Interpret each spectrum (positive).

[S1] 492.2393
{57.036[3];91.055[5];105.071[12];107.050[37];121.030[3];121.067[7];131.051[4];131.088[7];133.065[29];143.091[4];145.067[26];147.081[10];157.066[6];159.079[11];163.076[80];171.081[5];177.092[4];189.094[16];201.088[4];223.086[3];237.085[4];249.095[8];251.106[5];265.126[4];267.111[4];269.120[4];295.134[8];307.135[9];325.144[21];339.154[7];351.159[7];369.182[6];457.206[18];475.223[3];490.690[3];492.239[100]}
Likely formula C29H30O6 ([M+NH4]+, ion C29H34NO6+). Retention time: 371 s.
Assigned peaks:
  492.239: C29H34NO6+ (precursor)
  457.206: C29H29O5+ (H2O + NH3 lost)
  351.159: C22H23O4+ (C7H11NO2 lost)
  325.144: C20H21O4+ (C9H13NO2 lost)
  307.135: C20H19O3+ (C9H15NO3 lost)
  295.134: C19H19O3+ (C10H15NO3 lost)
  269.120: C17H17O3+
  251.106: C17H15O2+
  177.092: C11H13O2+
  171.081: C12H11O+
  163.076: C10H11O2+
  157.066: C11H9O+
  147.081: C10H11O+
  145.067: C10H9O+
  133.065: C9H9O+
  131.051: C9H7O+
  121.030: C7H5O2+
  107.050: C7H7O+
  105.071: C8H9+
  91.055: C7H7+
Ranked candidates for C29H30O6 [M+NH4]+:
  c1ccc(OCC2CO2)c(Cc2cccc(Cc3ccccc3OCC3CO3)c2OCC2CO2)c1: 9%
  CC(c1ccc(OCC2CO2)cc1)(c1ccc(OCC2CO2)cc1)c1ccc(OCC2CO2)cc1: 6%
  c1cc(OCC2CO2)ccc1Cc1ccc(Cc2ccc(OCC3CO3)cc2)c(OCC2CO2)c1: 4%
  something else: 81%

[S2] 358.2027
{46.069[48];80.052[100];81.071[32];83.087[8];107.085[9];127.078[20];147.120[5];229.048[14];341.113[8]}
Best ion formula, uncertain: C21H28NO4+. Some main peaks are unassigned, so the spectrum may be mixed. Retention time: 374 s.

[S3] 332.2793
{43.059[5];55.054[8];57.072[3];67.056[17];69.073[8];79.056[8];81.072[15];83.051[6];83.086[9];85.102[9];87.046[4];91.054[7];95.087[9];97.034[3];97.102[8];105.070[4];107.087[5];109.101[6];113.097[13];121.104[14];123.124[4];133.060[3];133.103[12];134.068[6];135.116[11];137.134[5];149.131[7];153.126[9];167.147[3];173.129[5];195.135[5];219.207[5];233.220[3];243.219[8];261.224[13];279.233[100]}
Likely formula C18H34O4 ([M+NH4]+, ion C18H38NO4+). Likely class: Fatty Acyls. Retention time: 368 s.
Assigned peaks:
  279.233: C18H31O2+ (2 H2O + NH3 lost)
  261.224: C18H29O+ (H9NO3 lost)
  153.126: C10H17O+ (C8H21NO3 lost)
  137.134: C10H17+ (C8H21NO4 lost)
  135.116: C10H15+ (C8H23NO4 lost)
  113.097: C7H13O+
  109.101: C8H13+
  107.087: C8H11+
  97.102: C7H13+
  95.087: C7H11+
  91.054: C7H7+
  85.102: C6H13+
  83.086: C6H11+
  79.056: C6H7+
  55.054: C4H7+

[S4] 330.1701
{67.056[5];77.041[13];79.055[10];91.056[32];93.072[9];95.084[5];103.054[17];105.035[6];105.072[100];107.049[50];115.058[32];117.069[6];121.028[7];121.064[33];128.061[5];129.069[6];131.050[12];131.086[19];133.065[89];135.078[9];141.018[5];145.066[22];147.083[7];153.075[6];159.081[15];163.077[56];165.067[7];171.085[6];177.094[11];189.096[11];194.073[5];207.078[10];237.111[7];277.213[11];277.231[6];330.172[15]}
The ion is C19H24NO4+. Retention time: 367 s.
Assigned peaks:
  330.172: C19H24NO4+ (precursor)
  237.111: C13H17O4+ (C6H7N lost)
  163.077: C10H11O2+ (C9H13NO2 lost)
  159.081: C11H11O+ (C8H13NO3 lost)
  145.066: C10H9O+ (C9H15NO3 lost)
  141.018: C6H5O4+ (C13H19N lost)
  133.065: C9H9O+ (C10H15NO3 lost)
  131.086: C10H11+ (C9H13NO4 lost)
  131.050: C9H7O+ (C10H17NO3 lost)
  129.069: C10H9+
  121.064: C8H9O+
  121.028: C7H5O2+
  117.069: C9H9+
  107.049: C7H7O+
  105.035: C7H5O+
  103.054: C8H7+
  79.055: C6H7+

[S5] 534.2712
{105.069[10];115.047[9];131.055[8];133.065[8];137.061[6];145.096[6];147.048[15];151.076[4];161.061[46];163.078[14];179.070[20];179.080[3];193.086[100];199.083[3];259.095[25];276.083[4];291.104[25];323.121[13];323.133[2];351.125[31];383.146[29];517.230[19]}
Likely formula C28H36O9 ([M+NH4]+, ion C28H40NO9+). Retention time: 369 s.
Assigned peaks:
  291.104: C19H15O3+
  259.095: C15H15O4+
  193.086: C11H13O3+
  179.070: C10H11O3+
  161.061: C10H9O2+
  151.076: C9H11O2+
  137.061: C8H9O2+
  133.065: C9H9O+
  105.069: C8H9+

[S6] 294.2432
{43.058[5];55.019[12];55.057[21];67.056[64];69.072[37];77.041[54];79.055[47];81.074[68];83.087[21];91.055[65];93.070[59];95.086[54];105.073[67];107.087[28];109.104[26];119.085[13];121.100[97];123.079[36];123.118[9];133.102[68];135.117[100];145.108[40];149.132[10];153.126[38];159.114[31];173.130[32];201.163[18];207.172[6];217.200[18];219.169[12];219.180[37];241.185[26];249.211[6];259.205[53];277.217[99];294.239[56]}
Neutral losses: NH3 to 277.217, H2O + NH3 to 259.205. Tentative formulas, best first: C18H32NO2+ (55% of fragment height). Assuming C18H32NO2+: assigned ions: 277.217 C18H29O2+, 259.205 C18H27O+, 201.163 C15H21+, 149.132 C11H17+, 135.117 C10H15+, 133.102 C10H13+, 123.118 C9H15+, 123.079 C8H11O+, 121.100 C9H13+, 119.085 C9H11+, 107.087 C8H11+, 95.086 C7H11+, 93.070 C7H9+, 91.055 C7H7+, 83.087 C6H11+, 79.055 C6H7+, 55.019 C3H3O+. Retention time: 373 s.

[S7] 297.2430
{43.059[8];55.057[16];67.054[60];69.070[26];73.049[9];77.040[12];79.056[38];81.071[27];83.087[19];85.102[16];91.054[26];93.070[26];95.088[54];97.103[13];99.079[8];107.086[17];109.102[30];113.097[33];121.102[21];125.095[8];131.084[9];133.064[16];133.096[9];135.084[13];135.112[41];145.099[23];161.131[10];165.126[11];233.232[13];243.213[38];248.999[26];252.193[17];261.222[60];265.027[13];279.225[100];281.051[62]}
The ion is C18H33O3+. Some main peaks are unassigned, so the spectrum may be mixed. Retention time: 368 s.

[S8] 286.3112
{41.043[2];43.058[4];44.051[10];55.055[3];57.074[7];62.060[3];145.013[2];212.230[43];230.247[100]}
Neutral losses: C4H8 to 230.247. Fragments with one fitting formula: 44.051 C2H6N+. Retention time: 371 s.

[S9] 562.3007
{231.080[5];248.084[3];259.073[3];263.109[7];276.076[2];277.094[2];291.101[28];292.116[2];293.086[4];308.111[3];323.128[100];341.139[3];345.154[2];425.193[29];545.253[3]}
Best ion formula, uncertain: C30H44NO9+. Some main peaks are unassigned, so the spectrum may be mixed. Retention time: 366 s.

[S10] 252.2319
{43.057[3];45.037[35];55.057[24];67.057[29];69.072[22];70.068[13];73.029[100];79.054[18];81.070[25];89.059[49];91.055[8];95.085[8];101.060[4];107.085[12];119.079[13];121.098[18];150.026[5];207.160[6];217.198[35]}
The ion is C16H30NO+. This scan alone may not settle the call. Some main peaks are unassigned, so the spectrum may be mixed. Retention time: 368 s.

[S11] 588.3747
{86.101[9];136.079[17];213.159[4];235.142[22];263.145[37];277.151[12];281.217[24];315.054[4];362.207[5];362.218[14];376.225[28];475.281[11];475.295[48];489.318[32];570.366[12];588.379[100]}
Best ion formula, uncertain: C31H50N5O6+. Retention time: 370 s.
Assigned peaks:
  588.379: C31H50N5O6+ (precursor)
  570.366: C31H48N5O5+ (H2O lost)
  475.281: C26H39N2O6+ (C5H11N3 lost)
  376.225: C20H30N3O4+
  362.218: C18H28N5O3+
  281.217: C11H29N4O4+
  277.151: C10H21N4O5+
  263.145: C19H19O+
  235.142: C8H19N4O4+
  213.159: C11H21N2O2+

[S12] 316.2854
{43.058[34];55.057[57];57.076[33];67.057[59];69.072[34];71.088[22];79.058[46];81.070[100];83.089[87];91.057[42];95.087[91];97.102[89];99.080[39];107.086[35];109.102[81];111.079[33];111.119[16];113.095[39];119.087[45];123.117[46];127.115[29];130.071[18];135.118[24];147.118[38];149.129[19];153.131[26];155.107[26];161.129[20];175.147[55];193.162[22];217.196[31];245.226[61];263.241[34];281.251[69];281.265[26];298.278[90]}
Best ion formula, uncertain: C18H38NO3+. Retention time: 369 s.

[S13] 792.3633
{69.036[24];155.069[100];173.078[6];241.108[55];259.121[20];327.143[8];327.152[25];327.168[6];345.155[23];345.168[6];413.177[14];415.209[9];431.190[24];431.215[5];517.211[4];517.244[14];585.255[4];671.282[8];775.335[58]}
Best ion formula, uncertain: C36H58NO18+. Retention time: 367 s.
Assigned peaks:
  775.335: C36H55O18+ (NH3 lost)
  671.282: C28H47O18+ (C8H11N lost)
  431.215: C17H35O12+
  345.155: C16H25O8+
  327.168: C13H27O9+
  327.143: C16H23O7+
  241.108: C12H17O5+
  155.069: C8H11O3+

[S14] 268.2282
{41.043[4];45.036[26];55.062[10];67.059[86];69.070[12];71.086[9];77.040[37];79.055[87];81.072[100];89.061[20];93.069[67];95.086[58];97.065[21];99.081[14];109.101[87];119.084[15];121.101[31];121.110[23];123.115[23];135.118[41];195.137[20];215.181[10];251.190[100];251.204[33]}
The ion is C16H30NO2+. Retention time: 369 s.
Assigned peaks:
  215.181: C16H23+ (2 H2O + NH3 lost)
  195.137: C12H19O2+ (C4H11N lost)
  135.118: C10H15+ (C6H15NO2 lost)
  121.101: C9H13+ (C7H17NO2 lost)
  119.084: C9H11+ (C7H19NO2 lost)
  109.101: C8H13+ (C8H17NO2 lost)
  99.081: C6H11O+ (C10H19NO lost)
  97.065: C6H9O+ (C10H21NO lost)
  95.086: C7H11+ (C9H19NO2 lost)
  93.069: C7H9+ (C9H21NO2 lost)
  79.055: C6H7+ (C10H23NO2 lost)
  77.040: C6H5+ (C10H25NO2 lost)
  71.086: C5H11+ (C11H19NO2 lost)
  69.070: C5H9+ (C11H21NO2 lost)

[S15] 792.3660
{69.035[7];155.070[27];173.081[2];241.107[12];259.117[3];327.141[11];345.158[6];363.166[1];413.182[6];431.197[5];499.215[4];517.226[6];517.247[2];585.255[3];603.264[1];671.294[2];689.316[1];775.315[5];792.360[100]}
Best ion formula, uncertain: C36H58NO18+. Retention time: 368 s.
Assigned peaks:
  792.360: C36H58NO18+ (precursor)
  671.294: C32H47O15+ (C4H11NO3 lost)
  603.264: C28H43O14+ (C8H15NO4 lost)
  517.247: C21H41O14+
  517.226: C24H37O12+
  499.215: C24H35O11+
  431.197: C31H27O2+
  413.182: C20H29O9+
  259.117: C12H19O6+
  241.107: C12H17O5+
  173.081: C8H13O4+
  155.070: C8H11O3+
  69.035: C4H5O+

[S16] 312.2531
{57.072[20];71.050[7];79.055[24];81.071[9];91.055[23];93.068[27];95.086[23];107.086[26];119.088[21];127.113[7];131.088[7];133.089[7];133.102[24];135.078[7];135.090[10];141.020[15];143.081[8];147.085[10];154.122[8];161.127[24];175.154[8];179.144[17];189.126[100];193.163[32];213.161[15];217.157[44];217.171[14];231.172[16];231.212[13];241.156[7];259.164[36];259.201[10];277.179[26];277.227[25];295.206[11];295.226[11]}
The ion is C18H34NO3+. This scan alone may not settle the call. Some main peaks are unassigned, so the spectrum may be mixed. Retention time: 372 s.

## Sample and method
Source given for the study: unidentified soil organisms
Acquired on: TripleTOF 5600
This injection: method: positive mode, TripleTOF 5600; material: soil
Project: Nitrogen deposition soil samples
